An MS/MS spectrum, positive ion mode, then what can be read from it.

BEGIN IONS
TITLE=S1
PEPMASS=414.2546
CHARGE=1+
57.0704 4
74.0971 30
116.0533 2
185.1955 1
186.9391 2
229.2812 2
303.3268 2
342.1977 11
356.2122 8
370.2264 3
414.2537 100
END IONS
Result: By mass alone: 74.0971 C4H12N+, 57.0704 C4H9+. Ranked ion formulas (unconfirmed): C27H32N3O+, score 0.30. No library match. Retention time: 451 s.

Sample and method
Source given for the study: environmental samples
Mass spectrometer: Q Exactive HF
Preparation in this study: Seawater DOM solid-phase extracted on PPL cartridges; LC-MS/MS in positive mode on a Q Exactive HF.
Extract: PPL solid-phase extraction
Material: seawater dissolved organic matter
Method: LC-MS/MS positive mode, Q Exactive HF
Setting: incubation experiment E3
Project: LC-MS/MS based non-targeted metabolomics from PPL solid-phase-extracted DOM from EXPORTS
